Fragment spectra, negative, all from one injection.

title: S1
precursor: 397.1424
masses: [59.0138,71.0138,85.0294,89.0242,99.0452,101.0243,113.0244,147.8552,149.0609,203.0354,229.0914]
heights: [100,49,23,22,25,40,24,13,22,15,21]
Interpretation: Tentative formulas, best first: C19H26O7P- (score 0.82, explains 86%). The first would be C19H27O7P as [M-H]-. Under C19H26O7P-: fragment formulas: 203.0354 C11H7O4-, 149.0609 C9H9O2-, 113.0244 C5H5O3-, 101.0243 C4H5O3-, 99.0452 C5H7O2-, 89.0242 C3H5O3-, 85.0294 C4H5O2-, 71.0138 C3H3O2-, 59.0138 C2H3O2-. CE 27.5.

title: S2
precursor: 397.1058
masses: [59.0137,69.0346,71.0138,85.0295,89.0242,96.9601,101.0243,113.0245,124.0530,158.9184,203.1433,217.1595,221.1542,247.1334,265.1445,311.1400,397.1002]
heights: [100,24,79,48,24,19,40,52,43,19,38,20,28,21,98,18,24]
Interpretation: By mass alone: 113.0245 C5H5O3-, 101.0243 C4H5O3-, 89.0242 C3H5O3-, 85.0295 C4H5O2-, 71.0138 C3H3O2-, 69.0346 C4H5O-, 59.0137 C2H3O2-. CE 27.5.

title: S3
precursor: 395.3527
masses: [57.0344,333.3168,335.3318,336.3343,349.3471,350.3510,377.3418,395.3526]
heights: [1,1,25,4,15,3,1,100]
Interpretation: Ion formula C25H47O3-; adduct and structure open. CE 27.5.

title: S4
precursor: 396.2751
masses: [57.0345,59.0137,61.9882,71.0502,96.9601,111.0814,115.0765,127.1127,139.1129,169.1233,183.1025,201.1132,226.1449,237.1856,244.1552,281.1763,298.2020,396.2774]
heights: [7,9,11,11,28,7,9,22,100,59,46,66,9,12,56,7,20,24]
assignment: ["C3H5O-","C2H3O2-",null,"C4H7O-",null,"C7H11O-","C6H11O2-","C8H15O-","C9H15O-","C10H17O2-","C10H15O3-","C10H17O4-","C12H20NO3-",null,"C12H22NO4-","C16H25O4-",null,"C22H38NO5- precursor"]
Interpretation: Best ion formula, uncertain: C22H38NO5-. (p = 0.59). CE 27.5.

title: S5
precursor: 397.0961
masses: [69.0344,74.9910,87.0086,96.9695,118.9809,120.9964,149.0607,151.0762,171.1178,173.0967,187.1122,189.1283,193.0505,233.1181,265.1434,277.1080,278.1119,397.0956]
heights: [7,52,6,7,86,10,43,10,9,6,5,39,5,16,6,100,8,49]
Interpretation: By mass alone: 87.0086 C3H3O3-, 69.0344 C4H5O-. CE 27.5.

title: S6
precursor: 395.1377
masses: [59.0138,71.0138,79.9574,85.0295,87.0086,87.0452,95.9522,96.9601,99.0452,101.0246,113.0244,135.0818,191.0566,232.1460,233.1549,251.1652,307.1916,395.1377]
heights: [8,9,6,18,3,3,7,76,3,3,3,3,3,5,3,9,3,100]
assignment: ["C2H3O2-","C3H3O2-",null,"C4H5O2-",null,null,null,"HO4S-",null,null,"C5H5O3-",null,"C7H11O6-",null,null,"C15H23O3-",null,"C16H27O9S- precursor"]
Interpretation: Likely formula C16H28O9S ([M-H]-, ion C16H27O9S-). (p = 0.82). CE 27.5.

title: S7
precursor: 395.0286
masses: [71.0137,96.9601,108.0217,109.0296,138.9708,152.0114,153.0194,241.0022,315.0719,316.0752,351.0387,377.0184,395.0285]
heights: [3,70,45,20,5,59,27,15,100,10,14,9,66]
assignment: [null,"HO4S-","C6H4O2-•","C6H5O2-","C2H3O5S-","C7H4O4-•","C7H5O4-","C6H9O8S-",null,null,null,"C13H13O11S-","C13H15O12S- precursor"]
Interpretation: Likely formula C13H16O12S ([M-H]-, ion C13H15O12S-). Likely class: Organooxygen compounds. (p = 0.98). CE 27.5.

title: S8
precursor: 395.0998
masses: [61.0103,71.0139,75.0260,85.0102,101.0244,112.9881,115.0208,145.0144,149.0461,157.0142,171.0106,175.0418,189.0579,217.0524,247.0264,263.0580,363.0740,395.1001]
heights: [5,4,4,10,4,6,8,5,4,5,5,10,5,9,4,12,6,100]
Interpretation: Losses from the precursor: CH4O to 363.0740, C5H8O4 to 263.0580. By mass alone: 149.0461 C5H9O5-, 145.0144 C5H5O5-, 101.0244 C4H5O3-, 71.0139 C3H3O2-. CE 27.5.

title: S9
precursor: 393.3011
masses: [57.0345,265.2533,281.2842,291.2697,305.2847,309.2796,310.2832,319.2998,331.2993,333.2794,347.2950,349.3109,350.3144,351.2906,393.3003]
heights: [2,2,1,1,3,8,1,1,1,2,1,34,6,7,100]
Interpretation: Ion formula C24H41O4-; adduct and structure open. CE 27.5.

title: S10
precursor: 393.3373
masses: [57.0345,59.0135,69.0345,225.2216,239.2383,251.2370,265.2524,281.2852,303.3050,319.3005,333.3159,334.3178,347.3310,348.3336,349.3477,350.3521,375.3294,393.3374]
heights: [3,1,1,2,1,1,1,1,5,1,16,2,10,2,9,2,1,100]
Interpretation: Ion formula C25H45O3-; adduct and structure open. CE 27.5.

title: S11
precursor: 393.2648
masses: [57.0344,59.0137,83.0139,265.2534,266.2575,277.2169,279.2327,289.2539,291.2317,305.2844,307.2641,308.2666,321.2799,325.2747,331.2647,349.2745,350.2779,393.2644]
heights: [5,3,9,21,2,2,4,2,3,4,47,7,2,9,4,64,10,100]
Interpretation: Likely formula C23H38O5 ([M-H]-, ion C23H37O5-). CE 27.5.

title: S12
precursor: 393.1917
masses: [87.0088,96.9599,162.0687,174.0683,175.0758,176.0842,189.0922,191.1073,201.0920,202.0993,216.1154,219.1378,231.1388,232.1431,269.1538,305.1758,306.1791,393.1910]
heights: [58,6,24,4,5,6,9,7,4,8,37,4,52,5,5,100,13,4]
assignment: ["C3H3O3-",null,"C10H10O2-•",null,null,null,"C12H13O2-",null,null,null,"C14H16O2-•",null,"C15H19O2-",null,null,null,null,"C21H29O7- precursor"]
Interpretation: Best ion formula, uncertain: C21H29O7-. (p = 0.78). CE 27.5.

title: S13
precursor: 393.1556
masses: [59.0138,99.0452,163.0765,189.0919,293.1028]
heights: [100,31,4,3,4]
assignment: ["C2H3O2-","C5H7O2-","C10H11O2-",null,null]
Interpretation: Likely formula C20H26O8 ([M-H]-, ion C20H25O8-). (p = 0.85). CE 27.5.

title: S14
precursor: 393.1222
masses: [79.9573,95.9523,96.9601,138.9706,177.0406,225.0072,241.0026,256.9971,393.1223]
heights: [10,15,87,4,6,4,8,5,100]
assignment: [null,null,"HO4S-","C2H3O5S-","C6H9O6-","C6H9O7S-","C6H9O8S-","C6H9O9S-","C16H25O9S- precursor"]
Interpretation: Best ion formula, uncertain: C16H25O9S-. (p = 0.51). CE 27.5.

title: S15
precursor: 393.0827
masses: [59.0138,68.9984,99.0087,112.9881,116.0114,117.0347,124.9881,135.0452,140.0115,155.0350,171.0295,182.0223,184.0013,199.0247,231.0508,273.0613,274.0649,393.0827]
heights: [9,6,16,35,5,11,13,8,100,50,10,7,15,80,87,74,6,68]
assignment: ["C2H3O2-","C3HO2-","C4H3O3-","C4HO4-",null,"C8H5O-",null,"C8H7O2-","C6H4O4-•","C7H7O4-","C7H7O5-",null,"C7H4O6-•","C8H7O6-","C9H11O7-",null,null,"C18H17O10- precursor"]
Interpretation: Likely formula C18H18O10 ([M-H]-, ion C18H17O10-). (p = 0.85). CE 27.5.

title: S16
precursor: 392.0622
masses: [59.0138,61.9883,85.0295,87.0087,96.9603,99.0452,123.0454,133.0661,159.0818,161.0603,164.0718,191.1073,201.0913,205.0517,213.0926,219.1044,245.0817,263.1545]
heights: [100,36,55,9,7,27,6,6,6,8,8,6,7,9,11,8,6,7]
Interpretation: By mass alone: 123.0454 C7H7O2-, 99.0452 C5H7O2-, 87.0087 C3H3O3-, 85.0295 C4H5O2-, 59.0138 C2H3O2-. Tentative formulas, best first: C18H13ClF2N3O3- (score 0.17, explains 89%). CE 27.5.

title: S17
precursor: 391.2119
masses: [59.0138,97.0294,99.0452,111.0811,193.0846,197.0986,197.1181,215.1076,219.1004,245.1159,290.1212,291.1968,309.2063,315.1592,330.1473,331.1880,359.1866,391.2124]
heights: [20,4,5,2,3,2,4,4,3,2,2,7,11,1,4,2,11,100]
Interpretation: Losses from the precursor: CH4O to 359.1866. By mass alone: 99.0452 C5H7O2-, 97.0294 C5H5O2-, 59.0138 C2H3O2-. CE 27.5.

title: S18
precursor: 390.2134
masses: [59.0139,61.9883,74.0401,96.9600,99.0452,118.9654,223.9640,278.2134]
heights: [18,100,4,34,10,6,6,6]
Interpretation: By mass alone: 99.0452 C5H7O2-, 59.0139 C2H3O2-. CE 27.5.

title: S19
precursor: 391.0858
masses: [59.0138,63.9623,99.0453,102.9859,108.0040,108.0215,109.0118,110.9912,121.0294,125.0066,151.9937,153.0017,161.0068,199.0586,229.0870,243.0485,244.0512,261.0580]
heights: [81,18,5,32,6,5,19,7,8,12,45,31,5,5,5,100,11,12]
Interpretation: By mass alone: 121.0294 C7H5O2-, 99.0453 C5H7O2-, 59.0138 C2H3O2-. CE 27.5.

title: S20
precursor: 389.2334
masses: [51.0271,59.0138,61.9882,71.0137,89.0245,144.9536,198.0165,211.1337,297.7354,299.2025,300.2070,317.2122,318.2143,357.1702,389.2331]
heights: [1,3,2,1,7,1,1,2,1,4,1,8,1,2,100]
assignment: [null,"C2H3O2-",null,"C3H3O2-","C3H5O3-",null,null,"C12H19O3-",null,"C20H27O2-",null,null,null,null,"C23H33O5- precursor"]
Interpretation: Ion formula C23H33O5-; adduct and structure open. (p = 0.98). CE 27.5.

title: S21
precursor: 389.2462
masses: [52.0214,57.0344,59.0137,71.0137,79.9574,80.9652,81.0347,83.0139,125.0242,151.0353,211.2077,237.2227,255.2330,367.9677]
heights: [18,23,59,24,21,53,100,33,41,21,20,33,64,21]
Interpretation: By mass alone: 83.0139 C4H3O2-, 81.0347 C5H5O-, 71.0137 C3H3O2-, 59.0137 C2H3O2-, 57.0344 C3H5O-. Tentative formulas, best first: C20H38O5P- (score 0.34, explains 62%). CE 27.5.

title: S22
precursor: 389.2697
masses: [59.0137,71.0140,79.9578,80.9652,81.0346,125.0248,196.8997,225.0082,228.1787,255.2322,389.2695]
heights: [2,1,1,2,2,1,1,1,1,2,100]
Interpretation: Best ion formula, uncertain: C24H37O4-. CE 27.5.

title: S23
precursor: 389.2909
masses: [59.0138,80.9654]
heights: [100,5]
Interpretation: By mass alone: 59.0138 C2H3O2-. Tentative formulas, best first: C21H41O6- (score 0.76, explains 46%). The first would be C21H42O6 as [M-H]-. CE 27.5.

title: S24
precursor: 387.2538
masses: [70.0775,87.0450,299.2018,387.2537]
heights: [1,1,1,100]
assignment: [null,"C4H7O2-","C20H27O2-","C24H35O4- precursor"]
Interpretation: Best ion formula, uncertain: C24H35O4-. (p = 0.90). CE 27.5.

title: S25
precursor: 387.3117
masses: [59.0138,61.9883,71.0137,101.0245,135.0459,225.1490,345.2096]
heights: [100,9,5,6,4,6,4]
assignment: ["C2H3O2-",null,"C3H3O2-","C4H5O3-",null,null,null]
Interpretation: Best ion formula, uncertain: C22H43O5-. (p = 0.90). CE 27.5.

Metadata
Species named by the depositors: Helianthus annuus
Mass spectrometer: Q Exactive
Project: Reference metabolome of Helianthus annuus, several tissues, redundant spectra removed
